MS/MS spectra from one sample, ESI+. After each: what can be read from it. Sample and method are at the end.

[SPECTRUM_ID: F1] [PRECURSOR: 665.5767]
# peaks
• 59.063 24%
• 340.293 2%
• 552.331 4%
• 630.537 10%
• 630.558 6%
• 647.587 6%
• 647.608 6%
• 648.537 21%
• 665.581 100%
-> Ion formula probably C40H77N2O5+. This ion alone may not settle the call. It comes off at 475 s.

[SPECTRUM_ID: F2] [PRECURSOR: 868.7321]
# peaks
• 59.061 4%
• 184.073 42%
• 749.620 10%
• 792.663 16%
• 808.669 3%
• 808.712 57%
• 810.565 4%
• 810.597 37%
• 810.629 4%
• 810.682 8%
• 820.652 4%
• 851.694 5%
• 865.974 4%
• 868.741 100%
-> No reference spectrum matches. No formula scored well. Neutral losses: C2H4O2 to 808.712. Small ions: 59.061 C2H7N2+. It comes off at 478 s.

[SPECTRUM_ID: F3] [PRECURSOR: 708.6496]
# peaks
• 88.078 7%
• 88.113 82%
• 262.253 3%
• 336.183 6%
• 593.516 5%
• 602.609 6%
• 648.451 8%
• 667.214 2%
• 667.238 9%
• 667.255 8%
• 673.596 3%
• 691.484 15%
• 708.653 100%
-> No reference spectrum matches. Tentative formulas, best first: C44H86NO5+ (score 0.35, explains 46%). Small ions: 88.113 C5H14N+. It comes off at 487 s.

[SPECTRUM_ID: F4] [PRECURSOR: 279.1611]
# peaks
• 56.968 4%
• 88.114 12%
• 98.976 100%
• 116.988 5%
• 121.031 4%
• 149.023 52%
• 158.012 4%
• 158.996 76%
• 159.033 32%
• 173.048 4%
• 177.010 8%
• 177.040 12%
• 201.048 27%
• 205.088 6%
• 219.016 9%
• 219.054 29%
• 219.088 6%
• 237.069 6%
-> Likely calcium adduct ion: CaC10H27N2O4+. (p = 0.73). It comes off at 502 s.

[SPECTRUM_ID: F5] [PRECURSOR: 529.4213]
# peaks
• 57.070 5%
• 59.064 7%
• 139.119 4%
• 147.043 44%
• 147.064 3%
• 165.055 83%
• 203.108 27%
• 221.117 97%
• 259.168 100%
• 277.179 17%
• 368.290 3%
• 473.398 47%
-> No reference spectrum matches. Tentative formulas, best first: C32H58NaO4+ (score 0.10, explains 90%). Small ions: 57.070 C4H9+. It comes off at 503 s.

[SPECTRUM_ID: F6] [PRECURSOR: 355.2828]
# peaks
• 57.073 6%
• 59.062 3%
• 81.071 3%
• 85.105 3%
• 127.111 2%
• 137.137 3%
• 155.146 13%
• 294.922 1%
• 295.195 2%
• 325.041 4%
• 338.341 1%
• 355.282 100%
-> Ion formula probably C21H39O4+. May be an in-source fragment. It comes off at 507 s.

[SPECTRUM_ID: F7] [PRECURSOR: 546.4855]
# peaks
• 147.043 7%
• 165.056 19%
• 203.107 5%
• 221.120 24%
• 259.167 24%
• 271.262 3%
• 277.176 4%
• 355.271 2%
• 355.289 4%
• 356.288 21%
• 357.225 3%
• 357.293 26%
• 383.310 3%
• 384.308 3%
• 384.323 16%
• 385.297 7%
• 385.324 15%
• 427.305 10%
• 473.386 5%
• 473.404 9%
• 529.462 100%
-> Ion formula probably C35H64NO3+. This ion alone may not settle the call. It comes off at 508 s.

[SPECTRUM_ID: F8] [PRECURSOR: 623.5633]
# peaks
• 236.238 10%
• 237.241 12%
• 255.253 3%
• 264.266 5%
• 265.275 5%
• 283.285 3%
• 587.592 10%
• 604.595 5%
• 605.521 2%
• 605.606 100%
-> Ion formula C39H75O5+; adduct and structure open. Some main peaks are unassigned, so the spectrum may be mixed. It comes off at 515 s.

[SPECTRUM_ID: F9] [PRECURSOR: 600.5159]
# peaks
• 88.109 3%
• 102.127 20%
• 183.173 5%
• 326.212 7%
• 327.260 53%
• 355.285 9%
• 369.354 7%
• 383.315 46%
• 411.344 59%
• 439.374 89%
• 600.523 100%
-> Ion formula C35H70NO6+; adduct and structure open. It comes off at 528 s.

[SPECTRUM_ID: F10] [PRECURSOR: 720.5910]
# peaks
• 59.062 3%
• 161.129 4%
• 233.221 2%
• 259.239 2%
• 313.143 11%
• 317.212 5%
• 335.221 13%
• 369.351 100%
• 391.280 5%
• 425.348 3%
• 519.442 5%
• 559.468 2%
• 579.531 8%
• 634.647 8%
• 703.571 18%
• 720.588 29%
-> Tentatively CCCCCC(O)C=CC1C(=O)C=CC1CC=CCCCC(=O)OC1CCC2(C)C(=CCC3C2CCC2(C)C(C(C)CCCC(C)C)CCC32)C1 (C47H74O4, [M+NH4]+). Likely class: Steroids and steroid derivatives. (p = 0.60). It comes off at 533 s.
Ranked candidates for C47H74O4 [M+NH4]+: CCCCCC(O)C=CC1C(=O)C=CC1CC=CCCCC(=O)OC1CCC2(C)C(=CCC3C2CCC2(C)C(C(C)CCCC(C)C)CCC32)C1 0.60; something else 0.40
Peak assignments: 313.143: C19H21O4+; 317.212: C20H29O3+; 335.221: C20H31O4+; 369.351: C27H45+; 519.442: C33H59O4+; 579.531: C37H71O4+; 703.571: C47H75O4+ (NH3 lost); 720.588: precursor

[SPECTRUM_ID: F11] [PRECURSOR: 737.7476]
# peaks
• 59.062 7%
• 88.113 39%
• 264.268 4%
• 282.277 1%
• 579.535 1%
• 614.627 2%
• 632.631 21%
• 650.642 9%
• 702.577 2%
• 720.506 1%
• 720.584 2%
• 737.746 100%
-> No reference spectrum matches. Tentative formulas, best first: C47H97N2O3+ (score 0.28, explains 41%). Small ions: 88.113 C5H14N+. It comes off at 533 s.

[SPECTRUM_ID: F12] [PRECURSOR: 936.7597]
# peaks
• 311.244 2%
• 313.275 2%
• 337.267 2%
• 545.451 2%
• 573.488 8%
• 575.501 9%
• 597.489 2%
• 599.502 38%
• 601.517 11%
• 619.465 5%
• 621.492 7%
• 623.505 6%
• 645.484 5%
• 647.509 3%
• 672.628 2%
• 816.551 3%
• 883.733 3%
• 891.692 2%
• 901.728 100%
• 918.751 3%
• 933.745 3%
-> Ion formula probably C59H102NO7+. It comes off at 534 s.
Peak assignments: 573.488: C37H65O4+; 575.501: C37H67O4+; 599.502: C39H67O4+; 601.517: C39H69O4+; 621.492: C41H65O4+; 623.505: C41H67O4+; 901.728: C59H97O6+ (H2O + NH3 lost)

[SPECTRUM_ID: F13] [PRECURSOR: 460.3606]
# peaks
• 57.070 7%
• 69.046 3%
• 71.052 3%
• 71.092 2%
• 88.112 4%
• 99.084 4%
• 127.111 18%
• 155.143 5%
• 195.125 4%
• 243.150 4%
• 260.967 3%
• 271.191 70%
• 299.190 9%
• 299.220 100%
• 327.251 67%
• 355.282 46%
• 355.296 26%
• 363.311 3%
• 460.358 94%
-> Ion formula probably C23H51NNaO6+. This ion alone may not settle the call. (p = 0.86). It comes off at 535 s.
Peak assignments: 57.070: C4H9+; 127.111: C8H15O+; 155.143: C10H19O+; 299.220: C15H32NaO4+; 327.251: C17H36NaO4+; 460.358: precursor

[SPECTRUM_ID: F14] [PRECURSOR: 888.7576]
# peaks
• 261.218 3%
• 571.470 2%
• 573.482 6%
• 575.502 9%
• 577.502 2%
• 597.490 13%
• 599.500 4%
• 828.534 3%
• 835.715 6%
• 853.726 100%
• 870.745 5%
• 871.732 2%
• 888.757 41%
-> Ion C55H102NO7+, likely [M+NH4]+ of C55H98O7; structure open. Likely class: Glycerolipids. (p = 0.98). It comes off at 538 s.
Peak assignments: 575.502: C37H67O4+; 835.715: C55H95O5+ (2 H2O + NH3 lost); 853.726: C55H97O6+ (H2O + NH3 lost); 888.757: precursor

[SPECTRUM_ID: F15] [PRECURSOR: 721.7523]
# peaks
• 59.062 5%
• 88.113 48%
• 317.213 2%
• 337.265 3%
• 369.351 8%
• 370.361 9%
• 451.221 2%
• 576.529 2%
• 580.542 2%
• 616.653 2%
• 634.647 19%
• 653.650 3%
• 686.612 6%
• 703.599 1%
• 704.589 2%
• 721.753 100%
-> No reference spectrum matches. Tentative formulas, best first: C47H97N2O2+ (score 0.26, explains 58%). Small ions: 88.113 C5H14N+. It comes off at 543 s.

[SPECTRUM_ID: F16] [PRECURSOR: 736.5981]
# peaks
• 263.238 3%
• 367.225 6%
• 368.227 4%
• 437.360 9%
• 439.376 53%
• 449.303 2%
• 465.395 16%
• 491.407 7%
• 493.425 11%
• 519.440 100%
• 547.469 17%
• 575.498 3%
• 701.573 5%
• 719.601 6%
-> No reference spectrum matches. Tentative formulas, best first: C44H83NO5P+ (score 0.15, explains 92%). It comes off at 553 s.

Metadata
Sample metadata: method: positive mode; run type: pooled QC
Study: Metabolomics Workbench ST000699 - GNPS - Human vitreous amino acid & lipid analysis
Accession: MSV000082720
